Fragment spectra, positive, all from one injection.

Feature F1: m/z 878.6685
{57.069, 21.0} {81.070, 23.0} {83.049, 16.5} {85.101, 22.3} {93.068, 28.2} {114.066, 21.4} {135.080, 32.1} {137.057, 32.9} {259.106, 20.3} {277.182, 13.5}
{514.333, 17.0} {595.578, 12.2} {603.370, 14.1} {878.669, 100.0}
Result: Ion formula probably C49H93NNaO10+. It comes off at 12.4 min.
Peaks:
- m/z 878.669 precursor
- m/z 277.182 C20H23N+•
- m/z 137.057 C6H10NaO2+
- m/z 135.080 C9H11O+
- m/z 85.101 C6H13+
- m/z 83.049 C5H7O+
- m/z 81.070 C6H9+
- m/z 57.069 C4H9+
Possible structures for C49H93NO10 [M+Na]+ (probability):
- CCCCCCCCCC=CC(O)C(COC1OC(CO)C(O)C(O)C1O)NC(=O)CCCCCCCCCCCCCOC(=O)CCCCCCCCCCCCCC (0.18)
- CCCCCCCCCC=CC(O)C(COC1OC(CO)C(O)C(O)C1O)NC(=O)CCCCCCCCCCCCCCOC(=O)CCCCCCCCCCCCC (0.13)
- gracilarioside, CCCCCCCCCCCCCCCCCCCCCCCC(O)C(=O)NC(COC1OC(CO)C(O)C(O)C1O)C(O)C(O)CC=CCCCCC1CC1CCCC (0.07)
- not listed (0.62)

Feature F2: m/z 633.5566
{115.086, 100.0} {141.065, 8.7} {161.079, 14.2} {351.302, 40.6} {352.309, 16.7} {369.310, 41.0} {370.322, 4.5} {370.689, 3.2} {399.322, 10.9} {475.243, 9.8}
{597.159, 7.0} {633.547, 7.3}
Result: Likely formula C39H72N2O4 ([M+H]+, ion C39H73N2O4+). It comes off at 12.2 min.
Peaks:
- m/z 633.547 precursor
- m/z 399.322 C22H43N2O4+
- m/z 369.310 C21H41N2O3+
- m/z 141.065 C6H9N2O2+
- m/z 115.086 C5H11N2O+
Possible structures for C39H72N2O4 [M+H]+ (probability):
- CCCCCCCCC=CCCCCCCCC(=O)OC(CCCCCCCCCCCCC)CC(=O)NC1CCCNC1=O (in silico) (0.21)
- not listed (0.79)

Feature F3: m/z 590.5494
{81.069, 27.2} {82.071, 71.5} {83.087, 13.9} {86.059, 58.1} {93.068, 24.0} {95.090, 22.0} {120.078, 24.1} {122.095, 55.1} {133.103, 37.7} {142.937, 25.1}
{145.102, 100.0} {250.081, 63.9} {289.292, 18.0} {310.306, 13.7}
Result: Ion formula probably C38H72NO3+. Another ion of the same compound would help confirm this. It comes off at 12.3 min.

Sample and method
Organism or sample type: Tunicata
Instrument: 6545 Q-TOF LC/MS
Preparation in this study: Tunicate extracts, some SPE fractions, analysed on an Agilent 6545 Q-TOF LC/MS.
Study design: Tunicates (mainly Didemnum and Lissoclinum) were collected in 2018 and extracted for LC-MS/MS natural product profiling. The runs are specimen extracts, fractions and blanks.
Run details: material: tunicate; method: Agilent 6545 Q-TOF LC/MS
Project: South African Tunicate 2018 collection in Algoa Bay
Accession: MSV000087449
